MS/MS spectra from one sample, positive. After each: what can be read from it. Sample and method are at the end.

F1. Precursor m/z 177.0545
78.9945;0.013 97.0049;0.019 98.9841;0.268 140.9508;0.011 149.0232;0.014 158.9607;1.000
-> Probably not a sample metabolite as such: calcium adduct ion, CaC4H13N2O3+. The spectrum may be mixed. Elutes at 1075 s. Energy setting: 40.

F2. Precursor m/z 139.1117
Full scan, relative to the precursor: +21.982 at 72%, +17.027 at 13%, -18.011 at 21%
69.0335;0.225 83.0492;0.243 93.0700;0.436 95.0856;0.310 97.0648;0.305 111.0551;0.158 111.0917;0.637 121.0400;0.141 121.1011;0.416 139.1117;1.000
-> Composition C9H15O+; not identified further. Class: Organooxygen compounds. Elutes at 1075 s. Energy setting: 40.
Peaks:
- 69.0335 C4H5O+ (C5H10 lost)
- 83.0492 C5H7O+ (C4H8 lost)
- 93.0700 C7H9+ (C2H6O lost)
- 95.0856 C7H11+ (C2H4O lost)
- 97.0648 C6H9O+ (C3H6 lost)
- 121.1011 C9H13+ (H2O lost)
- 139.1117 precursor
Chance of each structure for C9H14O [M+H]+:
- Isophorone, CC1=CC(=O)CC(C)(C)C1 0.29
- 3,4,5-trimethylcyclohex-2-en-1-one, CC1=CC(=O)CC(C)C1C 0.08
- 3,6-dimethylcyclohept-2-en-1-one, CC1=CC(=O)CC(C)CC1 0.04
- 5-ethyl-3-methylcyclohex-2-en-1-one, CCC1CC(=O)C=C(C)C1 0.04
- other 0.55

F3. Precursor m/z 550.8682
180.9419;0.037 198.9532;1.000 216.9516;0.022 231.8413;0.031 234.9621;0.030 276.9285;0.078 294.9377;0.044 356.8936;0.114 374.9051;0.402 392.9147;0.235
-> Reads as inorganic or metal-containing ion. The spectrum may be mixed. Elutes at 1075 s. Energy setting: 40.

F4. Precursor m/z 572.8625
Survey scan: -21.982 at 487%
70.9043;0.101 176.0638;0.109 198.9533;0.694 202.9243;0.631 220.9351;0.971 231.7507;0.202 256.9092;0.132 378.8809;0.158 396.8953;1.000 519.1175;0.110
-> Reads as inorganic or metal-containing ion. Elutes at 1076 s. Energy setting: 40.

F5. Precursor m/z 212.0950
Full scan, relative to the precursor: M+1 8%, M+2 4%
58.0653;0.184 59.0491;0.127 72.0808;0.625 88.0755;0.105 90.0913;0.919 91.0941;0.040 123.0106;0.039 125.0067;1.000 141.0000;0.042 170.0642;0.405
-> Ion C7H18NO4S+, likely [M+H]+ of C7H17NO4S; structure open. Class: Organic sulfonic acids and derivatives. Elutes at 1076 s. Energy setting: 40.
Peaks:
- 58.0653 C3H8N+
- 59.0491 C3H7O+
- 72.0808 C4H10N+
- 88.0755 C4H10NO+
- 90.0913 C4H12NO+
Chance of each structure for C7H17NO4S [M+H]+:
- C[N+](C)(CCO)CCCS(=O)(=O)[O-] 0.34
- CCN(CCO)CCCS(=O)(=O)O (in silico) 0.04
- other 0.62

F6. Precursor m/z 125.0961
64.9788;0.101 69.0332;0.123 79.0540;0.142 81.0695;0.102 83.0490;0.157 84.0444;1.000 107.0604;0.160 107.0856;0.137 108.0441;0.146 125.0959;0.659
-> Composition C8H13O+; not identified further. The spectrum may be mixed. Elutes at 1076 s. Energy setting: 40.

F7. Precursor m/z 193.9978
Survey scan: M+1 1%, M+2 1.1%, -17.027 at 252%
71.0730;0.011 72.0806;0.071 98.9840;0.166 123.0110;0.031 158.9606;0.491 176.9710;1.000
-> Likely Medronic acid, O=P(O)(O)CP(=O)(O)O (CH6O6P2, [M+NH4]+). Class: Organic phosphonic acids and derivatives. Elutes at 1077 s. Energy setting: 40.
Peaks:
- 158.9606 CH5O5P2+ (H2O + NH3 lost)
- 176.9710 CH7O6P2+ (NH3 lost)
Chance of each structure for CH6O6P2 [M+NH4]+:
- Medronic acid, O=P(O)(O)CP(=O)(O)O 0.80
- other 0.20

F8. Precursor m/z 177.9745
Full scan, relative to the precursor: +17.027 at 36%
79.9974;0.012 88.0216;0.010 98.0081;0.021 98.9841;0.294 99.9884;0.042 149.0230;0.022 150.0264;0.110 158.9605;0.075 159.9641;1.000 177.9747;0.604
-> Composition CH7O6P2+; not identified further. The selected precursor is its M+1 isotope peak. Elutes at 1077 s. Energy setting: 40.

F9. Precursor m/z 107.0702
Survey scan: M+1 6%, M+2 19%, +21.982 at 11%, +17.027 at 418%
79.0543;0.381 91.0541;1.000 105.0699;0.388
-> Ion C4H11O3+, likely [M+H]+ of C4H10O3; structure open. Elutes at 1077 s. Energy setting: 40.

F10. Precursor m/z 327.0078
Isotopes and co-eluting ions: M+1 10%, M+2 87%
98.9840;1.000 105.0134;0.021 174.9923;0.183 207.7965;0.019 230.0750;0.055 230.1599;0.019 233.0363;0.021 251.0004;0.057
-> Best ion formula, uncertain: C9H19Cl3O4P+. Class: Organic phosphoric acids and derivatives. Elutes at 1077 s. Energy setting: 40.
Chance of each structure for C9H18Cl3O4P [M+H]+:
- Tris(1-chloro-2-propyl)phosphate, CC(CCl)OP(=O)(OC(C)CCl)OC(C)CCl 0.30
- Tris(2-chloropropyl) phosphate, CC(Cl)COP(=O)(OCC(C)Cl)OCC(C)Cl 0.04
- other 0.66

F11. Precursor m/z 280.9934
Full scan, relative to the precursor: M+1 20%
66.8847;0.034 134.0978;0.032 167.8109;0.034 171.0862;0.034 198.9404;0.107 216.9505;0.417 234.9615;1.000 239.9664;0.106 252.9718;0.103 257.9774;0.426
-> Reads as inorganic or metal-containing ion. Elutes at 1077 s. Energy setting: 40.

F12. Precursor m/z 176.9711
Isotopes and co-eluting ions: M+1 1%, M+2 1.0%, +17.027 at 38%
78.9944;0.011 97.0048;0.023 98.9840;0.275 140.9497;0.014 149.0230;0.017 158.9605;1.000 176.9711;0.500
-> Tentatively Medronic acid, O=P(O)(O)CP(=O)(O)O or a related isomer (CH6O6P2, [M+H]+). Class: Organic phosphonic acids and derivatives. Elutes at 1078 s. Energy setting: 40.
Peaks:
- 158.9605 CH5O5P2+ (H2O lost)
- 176.9711 precursor
Chance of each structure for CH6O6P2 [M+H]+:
- Medronic acid, O=P(O)(O)CP(=O)(O)O 0.47
- other 0.53

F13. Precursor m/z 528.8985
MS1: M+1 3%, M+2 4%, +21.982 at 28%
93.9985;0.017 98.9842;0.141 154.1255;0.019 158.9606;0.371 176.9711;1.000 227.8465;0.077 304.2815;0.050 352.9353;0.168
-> Reads as inorganic or metal-containing ion. Elutes at 1078 s. Energy setting: 40.

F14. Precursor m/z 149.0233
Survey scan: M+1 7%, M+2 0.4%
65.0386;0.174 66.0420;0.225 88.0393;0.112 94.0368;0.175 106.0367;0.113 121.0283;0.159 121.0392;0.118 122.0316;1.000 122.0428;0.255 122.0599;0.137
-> Best ion formula, uncertain: C8H5O3+. Some main peaks are unassigned, so the spectrum may be mixed. Elutes at 1078 s. Energy setting: 40.

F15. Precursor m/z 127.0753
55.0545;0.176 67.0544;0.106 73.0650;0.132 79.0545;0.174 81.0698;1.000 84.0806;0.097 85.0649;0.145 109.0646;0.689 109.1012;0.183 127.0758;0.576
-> Ion C7H11O2+, likely [M+H]+ of C7H10O2; structure open. The spectrum may be mixed. Elutes at 1078 s. Energy setting: 40.
Peaks:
- 55.0545 C4H7+ (C3H4O2 lost)
- 67.0544 C5H7+ (C2H4O2 lost)
- 73.0650 C4H9O+ (C3H2O lost)
- 79.0545 C6H7+ (CH4O2 lost)
- 81.0698 C6H9+ (CH2O2 lost)
- 85.0649 C5H9O+ (C2H2O lost)
- 109.0646 C7H9O+ (H2O lost)
- 127.0758 precursor

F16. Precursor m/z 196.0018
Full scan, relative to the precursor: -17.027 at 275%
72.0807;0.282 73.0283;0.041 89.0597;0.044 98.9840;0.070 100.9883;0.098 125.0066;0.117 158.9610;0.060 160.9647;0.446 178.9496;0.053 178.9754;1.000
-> Reads as inorganic or metal-containing ion. Elutes at 1078 s. Energy setting: 40.

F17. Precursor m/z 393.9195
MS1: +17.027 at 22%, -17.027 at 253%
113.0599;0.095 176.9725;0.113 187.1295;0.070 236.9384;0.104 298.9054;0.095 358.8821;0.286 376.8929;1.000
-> Reads as inorganic or metal-containing ion. Elutes at 1078 s. Energy setting: 40.

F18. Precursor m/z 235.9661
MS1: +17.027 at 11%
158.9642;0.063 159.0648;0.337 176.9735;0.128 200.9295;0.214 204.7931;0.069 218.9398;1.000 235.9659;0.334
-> Reads as inorganic or metal-containing ion. Elutes at 1079 s. Energy setting: 40.

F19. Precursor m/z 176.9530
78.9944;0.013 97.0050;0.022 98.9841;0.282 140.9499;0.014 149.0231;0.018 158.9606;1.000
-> Reads as inorganic or metal-containing ion. The spectrum may be mixed. Elutes at 1079 s. Energy setting: 40.

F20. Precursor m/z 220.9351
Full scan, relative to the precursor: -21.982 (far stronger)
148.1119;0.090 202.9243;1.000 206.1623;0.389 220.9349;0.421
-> Reads as inorganic or metal-containing ion. Elutes at 1079 s. Energy setting: 40.

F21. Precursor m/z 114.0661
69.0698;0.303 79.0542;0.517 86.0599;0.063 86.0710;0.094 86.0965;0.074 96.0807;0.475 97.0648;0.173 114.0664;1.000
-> Composition C4H8N3O+; not identified further. This scan alone may not settle the call. The spectrum may be mixed. Elutes at 1079 s. Energy setting: 40.

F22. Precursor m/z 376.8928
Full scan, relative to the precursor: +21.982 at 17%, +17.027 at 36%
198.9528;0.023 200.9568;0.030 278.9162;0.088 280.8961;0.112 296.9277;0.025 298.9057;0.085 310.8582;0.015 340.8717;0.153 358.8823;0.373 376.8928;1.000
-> Reads as inorganic or metal-containing ion. Elutes at 1080 s. Energy setting: 40.

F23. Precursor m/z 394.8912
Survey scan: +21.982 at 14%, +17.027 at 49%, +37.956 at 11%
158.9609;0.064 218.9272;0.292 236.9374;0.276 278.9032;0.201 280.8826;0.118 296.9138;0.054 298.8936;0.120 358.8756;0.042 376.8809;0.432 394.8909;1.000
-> Reads as inorganic or metal-containing ion. Elutes at 1081 s. Energy setting: 40.

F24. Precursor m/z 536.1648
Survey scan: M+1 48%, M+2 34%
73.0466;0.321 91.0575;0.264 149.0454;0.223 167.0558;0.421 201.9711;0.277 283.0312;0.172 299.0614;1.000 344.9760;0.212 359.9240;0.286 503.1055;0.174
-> Reads as siloxane background ion. Elutes at 1081 s. Energy setting: 40.

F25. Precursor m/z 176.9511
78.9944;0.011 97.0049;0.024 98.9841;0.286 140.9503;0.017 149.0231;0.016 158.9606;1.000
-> Reads as inorganic or metal-containing ion. The spectrum may be mixed. Elutes at 1081 s. Energy setting: 40.

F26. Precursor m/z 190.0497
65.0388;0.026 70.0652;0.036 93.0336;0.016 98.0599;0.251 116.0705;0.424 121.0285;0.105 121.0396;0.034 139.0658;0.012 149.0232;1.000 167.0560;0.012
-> Best ion formula, uncertain: C10H8NO3+. The spectrum may be mixed. Elutes at 1081 s. Energy setting: 40.
Peaks:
- 121.0285 C7H5O2+ (C3H3NO lost)
- 149.0232 C8H5O3+ (C2H3N lost)

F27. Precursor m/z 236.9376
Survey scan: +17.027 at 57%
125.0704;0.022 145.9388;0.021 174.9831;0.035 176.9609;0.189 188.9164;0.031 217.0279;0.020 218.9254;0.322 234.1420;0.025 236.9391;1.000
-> Reads as inorganic or metal-containing ion. Elutes at 1082 s. Energy setting: 40.

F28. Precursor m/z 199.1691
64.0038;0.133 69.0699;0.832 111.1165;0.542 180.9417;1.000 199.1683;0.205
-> Composition C12H23O2+; not identified further. The spectrum may be mixed. Elutes at 1082 s. Energy setting: 40.
Peaks:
- 69.0699 C5H9+
- 111.1165 C8H15+ (C4H8O2 lost)
- 199.1683 precursor
Chance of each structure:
- CC(C)C(=O)OCC(C)(C)C(O)C(C)C as [M+H-H2O]+ 0.14
- 1-Octen-3-yl butyrate, C=CC(CCCCC)OC(=O)CCC as [M+H]+ 0.07
- (2,2,3-trimethylcyclopentyl) butanoate, CCCC(=O)OC1CCC(C)C1(C)C as [M+H]+ 0.04
- other 0.75

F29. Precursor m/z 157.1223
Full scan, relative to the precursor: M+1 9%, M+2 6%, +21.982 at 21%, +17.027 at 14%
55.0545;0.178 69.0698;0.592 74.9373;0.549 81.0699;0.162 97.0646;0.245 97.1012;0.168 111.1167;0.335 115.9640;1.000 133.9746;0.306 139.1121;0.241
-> Ion C9H17O2+, likely [M+H]+ of C9H16O2; structure open. Elutes at 1082 s. Energy setting: 40.
Peaks:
- 55.0545 C4H7+
- 69.0698 C5H9+ (C4H8O2 lost)
- 81.0699 C6H9+ (C3H8O2 lost)
- 97.0646 C6H9O+ (C3H8O lost)
- 97.1012 C7H13+ (C2H4O2 lost)
- 111.1167 C8H15+ (CH2O2 lost)
- 139.1121 C9H15O+ (H2O lost)
Chance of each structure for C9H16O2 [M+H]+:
- Delta-nonalactone, CCCCC1CCCC(=O)O1 0.07
- Hept-trans-2-en-1-yl acetate, CCCCC=CCOC(C)=O 0.07
- hex-2-en-1-yl propanoate, CCCC=CCOC(=O)CC 0.04
- Allyl hexanoate, C=CCOC(=O)CCCCC 0.03
- other 0.79

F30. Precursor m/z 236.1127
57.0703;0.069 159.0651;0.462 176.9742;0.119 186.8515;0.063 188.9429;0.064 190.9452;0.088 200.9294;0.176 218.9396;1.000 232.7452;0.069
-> Composition C9H18NO6+; not identified further. Some main peaks are unassigned, so the spectrum may be mixed. The spectrum may be mixed. Elutes at 1082 s. Energy setting: 40.

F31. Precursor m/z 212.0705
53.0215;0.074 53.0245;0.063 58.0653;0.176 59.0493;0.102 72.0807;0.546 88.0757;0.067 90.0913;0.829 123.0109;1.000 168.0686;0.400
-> Fragments with one fitting formula: 90.0913 C4H12NO+, 88.0757 C4H10NO+, 72.0807 C4H10N+, 59.0493 C3H7O+, 58.0653 C3H8N+. The spectrum may be mixed. Elutes at 1082 s. Energy setting: 40.

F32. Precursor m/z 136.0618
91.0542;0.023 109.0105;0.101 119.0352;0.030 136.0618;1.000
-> Composition C5H6N5+; not identified further. The spectrum may be mixed. Elutes at 1083 s. Energy setting: 40.

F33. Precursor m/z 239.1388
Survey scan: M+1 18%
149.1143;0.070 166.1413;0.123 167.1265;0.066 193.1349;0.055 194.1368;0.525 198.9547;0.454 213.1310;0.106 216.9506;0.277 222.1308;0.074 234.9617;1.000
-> Best ion formula, uncertain: C12H19N2O3+. This spectrum alone may not be enough to confirm it. Some main peaks are unassigned, so the spectrum may be mixed. Elutes at 1083 s. Energy setting: 40.

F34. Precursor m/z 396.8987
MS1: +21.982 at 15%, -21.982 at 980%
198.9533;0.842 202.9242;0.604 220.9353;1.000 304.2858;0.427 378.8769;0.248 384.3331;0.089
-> Reads as inorganic or metal-containing ion. Elutes at 1083 s. Energy setting: 40.

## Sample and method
Mass spectrometer: Thermo Q Exactive HF-X Orbitrap
Method: data-dependent MS/MS, positive mode
Run type: pooled QC
Sample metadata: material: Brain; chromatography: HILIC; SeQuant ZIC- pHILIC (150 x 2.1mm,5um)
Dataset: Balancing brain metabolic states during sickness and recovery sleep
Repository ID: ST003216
